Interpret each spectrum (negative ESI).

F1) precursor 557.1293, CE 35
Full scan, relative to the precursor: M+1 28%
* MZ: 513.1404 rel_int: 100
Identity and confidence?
Ion formula probably C27H25O13-. tR 3643 s.
Peaks: 513.1404 C26H25O11-

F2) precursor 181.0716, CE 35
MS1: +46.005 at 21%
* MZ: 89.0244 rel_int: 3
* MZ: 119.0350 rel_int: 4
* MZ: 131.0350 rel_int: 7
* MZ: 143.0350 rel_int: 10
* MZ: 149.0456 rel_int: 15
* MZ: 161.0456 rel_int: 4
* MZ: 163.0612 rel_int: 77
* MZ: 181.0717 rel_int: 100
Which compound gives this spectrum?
Likely Mannitol, OCC(O)C(O)C(O)C(O)CO or a close isomer (C6H14O6, [M-H]-). Class: Organooxygen compounds. tR 3650 s.
Peaks: 181.0717 C6H13O6- precursor; 163.0612 C6H11O5-; 149.0456 C5H9O5-; 131.0350 C5H7O4-; 119.0350 C4H7O4-; 89.0244 C3H5O3-
Ranked candidates for C6H14O6 [M-H]-: 0.89 Mannitol, OCC(O)C(O)C(O)C(O)CO; 0.11 other

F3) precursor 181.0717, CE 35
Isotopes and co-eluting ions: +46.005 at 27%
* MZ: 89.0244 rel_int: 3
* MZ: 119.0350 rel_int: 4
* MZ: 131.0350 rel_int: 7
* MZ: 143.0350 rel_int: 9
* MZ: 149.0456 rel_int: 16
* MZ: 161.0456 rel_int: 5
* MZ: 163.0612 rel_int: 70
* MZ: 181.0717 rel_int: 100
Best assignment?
Likely Mannitol, OCC(O)C(O)C(O)C(O)CO or a close isomer (C6H14O6, [M-H]-). tR 3708 s.
Peaks: 181.0717 C6H13O6- precursor; 163.0612 C6H11O5-; 149.0456 C5H9O5-; 131.0350 C5H7O4-; 119.0350 C4H7O4-; 89.0244 C3H5O3-
Ranked candidates for C6H14O6 [M-H]-: 0.89 Mannitol, OCC(O)C(O)C(O)C(O)CO; 0.11 other

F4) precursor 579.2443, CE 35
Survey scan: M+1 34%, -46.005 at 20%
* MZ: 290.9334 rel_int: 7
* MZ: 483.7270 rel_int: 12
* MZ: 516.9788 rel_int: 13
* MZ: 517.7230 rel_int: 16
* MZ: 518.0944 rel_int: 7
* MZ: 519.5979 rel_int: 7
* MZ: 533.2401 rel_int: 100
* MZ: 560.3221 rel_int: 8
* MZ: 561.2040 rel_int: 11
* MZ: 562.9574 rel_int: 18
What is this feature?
Ion formula probably C29H39O12-. tR 3716 s.
Peaks: 533.2401 C28H37O10-

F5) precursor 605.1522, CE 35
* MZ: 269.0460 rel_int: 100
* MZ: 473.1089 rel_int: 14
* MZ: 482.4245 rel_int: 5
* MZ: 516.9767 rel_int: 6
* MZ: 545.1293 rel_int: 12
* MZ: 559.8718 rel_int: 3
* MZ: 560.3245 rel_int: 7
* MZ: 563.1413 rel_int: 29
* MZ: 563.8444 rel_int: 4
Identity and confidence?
Neutral losses: C2H2O to 563.1413, C5H8O4 to 473.1089. Formula candidates: C28H29O15- (score 0.69, explains 48%). If right, neutral C28H30O15, [M-H]-. Under C28H29O15-: fragments: 563.1413 C26H27O14-, 545.1293 C26H25O13-, 473.1089 C23H21O11-, 269.0460 C15H9O5-. tR 3745 s.

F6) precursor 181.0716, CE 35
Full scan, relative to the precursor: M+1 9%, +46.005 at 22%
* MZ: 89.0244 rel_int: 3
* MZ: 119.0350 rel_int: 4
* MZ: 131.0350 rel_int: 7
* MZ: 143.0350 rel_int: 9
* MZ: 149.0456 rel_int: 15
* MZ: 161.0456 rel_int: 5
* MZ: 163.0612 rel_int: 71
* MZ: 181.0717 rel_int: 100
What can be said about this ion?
Likely Mannitol, OCC(O)C(O)C(O)C(O)CO or a close isomer (C6H14O6, [M-H]-). tR 3763 s.
Peaks: 181.0717 C6H13O6- precursor; 163.0612 C6H11O5-; 149.0456 C5H9O5-; 131.0350 C5H7O4-; 119.0350 C4H7O4-; 89.0244 C3H5O3-
Ranked candidates for C6H14O6 [M-H]-: 0.89 Mannitol, OCC(O)C(O)C(O)C(O)CO; 0.11 other

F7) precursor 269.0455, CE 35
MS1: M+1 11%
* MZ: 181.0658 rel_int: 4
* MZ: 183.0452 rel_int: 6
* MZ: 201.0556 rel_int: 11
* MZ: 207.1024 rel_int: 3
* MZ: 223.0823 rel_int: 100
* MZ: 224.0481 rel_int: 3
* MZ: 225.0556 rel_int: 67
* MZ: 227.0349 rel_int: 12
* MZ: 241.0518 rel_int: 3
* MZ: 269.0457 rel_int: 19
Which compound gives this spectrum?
Ion C15H9O5-, likely [M-H]- of C15H10O5; structure open. tR 3771 s.

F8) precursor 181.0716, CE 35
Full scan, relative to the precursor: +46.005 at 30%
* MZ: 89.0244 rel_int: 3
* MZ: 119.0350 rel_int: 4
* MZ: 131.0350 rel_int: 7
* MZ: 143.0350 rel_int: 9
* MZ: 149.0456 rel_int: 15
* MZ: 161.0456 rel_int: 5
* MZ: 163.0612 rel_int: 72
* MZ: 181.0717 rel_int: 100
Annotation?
Likely Mannitol, OCC(O)C(O)C(O)C(O)CO or a close isomer (C6H14O6, [M-H]-). tR 3815 s.
Peaks: 181.0717 C6H13O6- precursor; 163.0612 C6H11O5-; 149.0456 C5H9O5-; 131.0350 C5H7O4-; 119.0350 C4H7O4-; 89.0244 C3H5O3-
Ranked candidates for C6H14O6 [M-H]-: 0.89 Mannitol, OCC(O)C(O)C(O)C(O)CO; 0.11 other

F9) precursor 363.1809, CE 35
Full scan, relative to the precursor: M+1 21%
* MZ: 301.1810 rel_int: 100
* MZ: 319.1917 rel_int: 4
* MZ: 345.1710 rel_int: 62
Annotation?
Ion C20H27O6-, likely [M-H]- of C20H28O6; structure open. tR 3826 s.
Peaks: 345.1710 C20H25O5-; 319.1917 C19H27O4-; 301.1810 C19H25O3-
Ranked candidates for C20H28O6 [M-H]-: 0.07 gibberellin A44 diacid, C=C1CC23CC1(O)CCC2C1(CO)CCCC(C)(C(=O)O)C1C3C(=O)O; 0.04 C=C1CC23CC1(O)CCC2C1(C)CC(O)CC(C)(C(=O)O)C1C3C(=O)O; 0.89 other

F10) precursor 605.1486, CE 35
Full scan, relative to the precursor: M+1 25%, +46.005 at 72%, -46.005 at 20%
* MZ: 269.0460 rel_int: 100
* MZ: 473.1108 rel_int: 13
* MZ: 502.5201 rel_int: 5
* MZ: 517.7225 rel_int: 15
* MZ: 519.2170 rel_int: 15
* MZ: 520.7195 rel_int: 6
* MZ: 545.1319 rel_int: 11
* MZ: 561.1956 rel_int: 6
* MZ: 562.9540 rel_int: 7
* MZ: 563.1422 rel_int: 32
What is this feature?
Formula candidates: C28H29O15- (score 0.22, explains 38%). tR 3840 s.

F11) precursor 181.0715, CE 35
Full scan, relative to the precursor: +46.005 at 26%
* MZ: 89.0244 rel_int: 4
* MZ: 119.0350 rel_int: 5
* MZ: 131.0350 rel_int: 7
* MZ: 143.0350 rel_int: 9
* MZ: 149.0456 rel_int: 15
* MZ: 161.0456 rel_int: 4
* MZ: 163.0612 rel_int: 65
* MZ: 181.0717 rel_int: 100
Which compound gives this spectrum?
Likely Mannitol, OCC(O)C(O)C(O)C(O)CO or a close isomer (C6H14O6, [M-H]-). Class: Organooxygen compounds. tR 3866 s.
Peaks: 181.0717 C6H13O6- precursor; 163.0612 C6H11O5-; 149.0456 C5H9O5-; 131.0350 C5H7O4-; 119.0350 C4H7O4-; 89.0244 C3H5O3-
Ranked candidates for C6H14O6 [M-H]-: 0.89 Mannitol, OCC(O)C(O)C(O)C(O)CO; 0.11 other

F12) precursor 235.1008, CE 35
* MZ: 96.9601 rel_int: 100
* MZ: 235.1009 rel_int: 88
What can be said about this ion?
Ion formula probably C10H19O4S-. tR 3873 s.
Peaks: 235.1009 C10H19O4S- precursor; 96.9601 HO4S-
Ranked candidates for C10H20O4S [M-H]-: 0.10 dec-3-en-1-yl hydrogen sulfate, CCCCCCC=CCCOS(=O)(=O)O; 0.06 dec-9-enyl hydrogen sulfate, C=CCCCCCCCCOS(=O)(=O)O; 0.04 CC1CCC(C(C)C)C(OS(=O)(=O)O)C1; 0.80 other

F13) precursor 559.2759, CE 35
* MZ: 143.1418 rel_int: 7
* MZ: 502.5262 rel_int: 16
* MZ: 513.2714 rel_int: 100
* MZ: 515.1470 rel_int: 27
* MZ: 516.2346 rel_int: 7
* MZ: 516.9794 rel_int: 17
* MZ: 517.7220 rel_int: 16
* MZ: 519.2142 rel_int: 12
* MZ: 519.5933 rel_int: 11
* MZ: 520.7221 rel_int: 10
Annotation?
Ion formula probably C27H43O12-. Some main peaks are unassigned, so the spectrum may be mixed. tR 3878 s.

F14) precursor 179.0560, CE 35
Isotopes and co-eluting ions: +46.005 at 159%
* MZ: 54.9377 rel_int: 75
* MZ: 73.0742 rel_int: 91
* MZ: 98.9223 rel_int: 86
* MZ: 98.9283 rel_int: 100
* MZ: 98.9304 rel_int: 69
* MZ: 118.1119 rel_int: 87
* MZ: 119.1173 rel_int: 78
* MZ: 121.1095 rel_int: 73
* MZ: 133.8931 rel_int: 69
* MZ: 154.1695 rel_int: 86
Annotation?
Ion formula probably C6H11O6-. Some main peaks are unassigned, so the spectrum may be mixed. tR 3897 s.

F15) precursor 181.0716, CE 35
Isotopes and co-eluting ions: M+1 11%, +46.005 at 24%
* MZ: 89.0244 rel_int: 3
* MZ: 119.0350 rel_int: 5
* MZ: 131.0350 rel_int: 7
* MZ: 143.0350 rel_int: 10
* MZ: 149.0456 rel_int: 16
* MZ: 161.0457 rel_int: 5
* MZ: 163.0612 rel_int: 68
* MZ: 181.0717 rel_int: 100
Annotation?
Likely Mannitol, OCC(O)C(O)C(O)C(O)CO or a close isomer (C6H14O6, [M-H]-). tR 3930 s.
Peaks: 181.0717 C6H13O6- precursor; 163.0612 C6H11O5-; 149.0456 C5H9O5-; 131.0350 C5H7O4-; 119.0350 C4H7O4-; 89.0244 C3H5O3-
Ranked candidates for C6H14O6 [M-H]-: 0.89 Mannitol, OCC(O)C(O)C(O)C(O)CO; 0.11 other

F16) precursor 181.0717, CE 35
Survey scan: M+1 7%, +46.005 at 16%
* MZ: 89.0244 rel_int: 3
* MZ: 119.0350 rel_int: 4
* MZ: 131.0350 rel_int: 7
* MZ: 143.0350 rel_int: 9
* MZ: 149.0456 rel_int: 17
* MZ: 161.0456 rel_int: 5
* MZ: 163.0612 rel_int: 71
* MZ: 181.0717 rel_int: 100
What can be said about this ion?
Likely Mannitol, OCC(O)C(O)C(O)C(O)CO or a close isomer (C6H14O6, [M-H]-). tR 3978 s.
Peaks: 181.0717 C6H13O6- precursor; 163.0612 C6H11O5-; 149.0456 C5H9O5-; 131.0350 C5H7O4-; 119.0350 C4H7O4-; 89.0244 C3H5O3-
Ranked candidates for C6H14O6 [M-H]-: 0.89 Mannitol, OCC(O)C(O)C(O)C(O)CO; 0.11 other

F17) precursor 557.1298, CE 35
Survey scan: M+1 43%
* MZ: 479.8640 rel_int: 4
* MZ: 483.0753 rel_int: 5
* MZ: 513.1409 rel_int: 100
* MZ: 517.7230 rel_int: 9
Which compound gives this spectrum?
Ion formula probably C27H25O13-. tR 3992 s.
Peaks: 513.1409 C26H25O11-

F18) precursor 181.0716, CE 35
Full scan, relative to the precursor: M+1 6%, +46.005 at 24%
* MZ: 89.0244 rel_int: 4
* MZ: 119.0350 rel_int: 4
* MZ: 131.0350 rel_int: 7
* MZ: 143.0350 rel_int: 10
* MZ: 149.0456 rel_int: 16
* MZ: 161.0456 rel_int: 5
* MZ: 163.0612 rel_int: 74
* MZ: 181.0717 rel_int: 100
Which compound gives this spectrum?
Likely Mannitol, OCC(O)C(O)C(O)C(O)CO or a close isomer (C6H14O6, [M-H]-). tR 4029 s.
Peaks: 181.0717 C6H13O6- precursor; 163.0612 C6H11O5-; 149.0456 C5H9O5-; 131.0350 C5H7O4-; 119.0350 C4H7O4-; 89.0244 C3H5O3-
Ranked candidates for C6H14O6 [M-H]-: 0.89 Mannitol, OCC(O)C(O)C(O)C(O)CO; 0.11 other

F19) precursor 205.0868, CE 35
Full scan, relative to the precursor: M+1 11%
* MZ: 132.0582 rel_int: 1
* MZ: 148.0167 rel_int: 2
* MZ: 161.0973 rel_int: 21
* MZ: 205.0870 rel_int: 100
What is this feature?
Ion C12H13O3-, likely [M-H]- of C12H14O3; structure open. tR 4048 s.
Peaks: 205.0870 C12H13O3- precursor; 161.0973 C11H13O-

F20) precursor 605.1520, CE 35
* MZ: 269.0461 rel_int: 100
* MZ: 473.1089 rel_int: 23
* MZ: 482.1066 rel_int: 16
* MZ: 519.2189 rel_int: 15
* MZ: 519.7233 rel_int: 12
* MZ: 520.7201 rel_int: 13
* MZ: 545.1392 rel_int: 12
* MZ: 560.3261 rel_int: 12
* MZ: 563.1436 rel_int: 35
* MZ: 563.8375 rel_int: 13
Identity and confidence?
Ion C28H29O15-, likely [M-H]- of C28H30O15; structure open. tR 4076 s.
Peaks: 482.1066 C21H22O13-•; 473.1089 C23H21O11-; 269.0461 C15H9O5-

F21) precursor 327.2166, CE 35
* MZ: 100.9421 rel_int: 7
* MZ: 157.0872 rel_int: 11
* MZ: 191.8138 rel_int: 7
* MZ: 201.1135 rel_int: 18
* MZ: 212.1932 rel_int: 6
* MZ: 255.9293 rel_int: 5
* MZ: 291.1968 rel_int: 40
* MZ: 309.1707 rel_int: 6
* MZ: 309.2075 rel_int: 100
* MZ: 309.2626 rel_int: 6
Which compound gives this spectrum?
Ion C18H31O5-, likely [M-H]- of C18H32O5; structure open. tR 4080 s.
Peaks: 309.2075 C18H29O4-; 291.1968 C18H27O3-; 201.1135 C10H17O4-; 157.0872 C8H13O3-

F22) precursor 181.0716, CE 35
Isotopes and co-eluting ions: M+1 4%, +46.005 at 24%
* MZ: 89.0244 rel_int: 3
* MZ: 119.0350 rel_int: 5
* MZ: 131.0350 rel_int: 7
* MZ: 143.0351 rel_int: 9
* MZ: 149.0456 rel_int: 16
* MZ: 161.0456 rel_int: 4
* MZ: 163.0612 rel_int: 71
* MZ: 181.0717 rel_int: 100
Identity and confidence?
Likely Mannitol, OCC(O)C(O)C(O)C(O)CO or a close isomer (C6H14O6, [M-H]-). tR 4088 s.
Peaks: 181.0717 C6H13O6- precursor; 163.0612 C6H11O5-; 149.0456 C5H9O5-; 131.0350 C5H7O4-; 119.0350 C4H7O4-; 89.0244 C3H5O3-
Ranked candidates for C6H14O6 [M-H]-: 0.89 Mannitol, OCC(O)C(O)C(O)C(O)CO; 0.11 other

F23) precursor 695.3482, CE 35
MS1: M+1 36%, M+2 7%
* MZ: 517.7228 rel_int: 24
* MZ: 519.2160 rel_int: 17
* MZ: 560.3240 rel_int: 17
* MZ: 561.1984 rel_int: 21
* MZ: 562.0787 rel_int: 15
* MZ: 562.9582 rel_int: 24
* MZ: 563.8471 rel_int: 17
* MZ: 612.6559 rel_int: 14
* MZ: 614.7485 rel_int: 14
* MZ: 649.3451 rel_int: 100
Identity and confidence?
Ion formula probably C32H55O16-. Some main peaks are unassigned, so the spectrum may be mixed. tR 4121 s.

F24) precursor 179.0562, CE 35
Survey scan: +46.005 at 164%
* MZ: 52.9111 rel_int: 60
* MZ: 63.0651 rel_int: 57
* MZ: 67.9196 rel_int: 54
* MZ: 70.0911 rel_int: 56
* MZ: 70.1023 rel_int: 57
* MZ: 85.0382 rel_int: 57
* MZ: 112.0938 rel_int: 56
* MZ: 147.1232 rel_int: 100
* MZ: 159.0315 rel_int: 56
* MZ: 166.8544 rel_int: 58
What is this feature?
Ion formula probably C6H11O6-. A better scan would help confirm this. Some main peaks are unassigned, so the spectrum may be mixed. tR 4131 s.

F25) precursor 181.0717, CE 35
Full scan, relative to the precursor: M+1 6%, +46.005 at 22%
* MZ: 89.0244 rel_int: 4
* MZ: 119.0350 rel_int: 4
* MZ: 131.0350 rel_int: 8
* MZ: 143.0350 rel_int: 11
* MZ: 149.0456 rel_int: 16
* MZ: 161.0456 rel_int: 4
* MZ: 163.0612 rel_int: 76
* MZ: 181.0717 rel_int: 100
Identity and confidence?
Likely Mannitol, OCC(O)C(O)C(O)C(O)CO or a close isomer (C6H14O6, [M-H]-). Class: Organooxygen compounds. tR 4139 s.
Peaks: 181.0717 C6H13O6- precursor; 163.0612 C6H11O5-; 149.0456 C5H9O5-; 131.0350 C5H7O4-; 119.0350 C4H7O4-; 89.0244 C3H5O3-
Ranked candidates for C6H14O6 [M-H]-: 0.89 Mannitol, OCC(O)C(O)C(O)C(O)CO; 0.11 other

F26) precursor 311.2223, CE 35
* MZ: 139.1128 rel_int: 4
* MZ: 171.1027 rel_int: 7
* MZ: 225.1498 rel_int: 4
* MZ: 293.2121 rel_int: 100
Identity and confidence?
Ion C18H31O4-, likely [M-H]- of C18H32O4; structure open. tR 4183 s.
Peaks: 293.2121 C18H29O3-; 225.1498 C13H21O3-; 171.1027 C9H15O3-; 139.1128 C9H15O-

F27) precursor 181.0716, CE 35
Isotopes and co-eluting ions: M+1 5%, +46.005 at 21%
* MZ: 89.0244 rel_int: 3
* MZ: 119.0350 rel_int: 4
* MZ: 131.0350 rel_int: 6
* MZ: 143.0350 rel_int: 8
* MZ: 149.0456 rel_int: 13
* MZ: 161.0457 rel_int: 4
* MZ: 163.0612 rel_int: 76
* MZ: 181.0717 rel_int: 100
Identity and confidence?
Likely Mannitol, OCC(O)C(O)C(O)C(O)CO or a close isomer (C6H14O6, [M-H]-). Class: Organooxygen compounds. tR 4194 s.
Peaks: 181.0717 C6H13O6- precursor; 163.0612 C6H11O5-; 149.0456 C5H9O5-; 131.0350 C5H7O4-; 119.0350 C4H7O4-; 89.0244 C3H5O3-
Ranked candidates for C6H14O6 [M-H]-: 0.89 Mannitol, OCC(O)C(O)C(O)C(O)CO; 0.11 other

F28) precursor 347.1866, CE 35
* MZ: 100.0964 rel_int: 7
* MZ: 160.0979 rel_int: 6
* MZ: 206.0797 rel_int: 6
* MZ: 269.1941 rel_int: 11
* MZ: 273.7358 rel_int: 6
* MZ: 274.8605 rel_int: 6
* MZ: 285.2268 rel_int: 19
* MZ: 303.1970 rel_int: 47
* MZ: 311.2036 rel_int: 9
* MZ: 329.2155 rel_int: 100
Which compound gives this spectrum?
Ion formula probably C20H27O5-. Some main peaks are unassigned, so the spectrum may be mixed. tR 4227 s.

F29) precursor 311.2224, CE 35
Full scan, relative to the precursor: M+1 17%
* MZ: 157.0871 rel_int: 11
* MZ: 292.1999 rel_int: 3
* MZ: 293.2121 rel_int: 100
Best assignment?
Tentatively the lipid FA 18:2;O2 (C18H32O4, [M-H]-). tR 4235 s.
Peaks: 293.2121 C18H29O3-; 157.0871 C8H13O3-

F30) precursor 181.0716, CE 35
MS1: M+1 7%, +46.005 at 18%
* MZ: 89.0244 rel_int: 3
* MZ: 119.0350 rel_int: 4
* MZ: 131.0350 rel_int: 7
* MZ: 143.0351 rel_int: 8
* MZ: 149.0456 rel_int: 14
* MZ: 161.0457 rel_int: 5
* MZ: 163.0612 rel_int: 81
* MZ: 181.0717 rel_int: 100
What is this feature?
Likely Mannitol, OCC(O)C(O)C(O)C(O)CO or a close isomer (C6H14O6, [M-H]-). tR 4249 s.
Peaks: 181.0717 C6H13O6- precursor; 163.0612 C6H11O5-; 149.0456 C5H9O5-; 131.0350 C5H7O4-; 119.0350 C4H7O4-
Ranked candidates for C6H14O6 [M-H]-: 0.89 Mannitol, OCC(O)C(O)C(O)C(O)CO; 0.11 other

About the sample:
Listed for the study as a whole: Petroselinum crispum, blank sample
MS platform: LTQ-FT (Thermo Fisher Scientific)
Run details: treatment: cultivation shelf grown; cultivar: Paramount; organism: Petroselinum crispum
Data set: LC-MS analysis of parsley
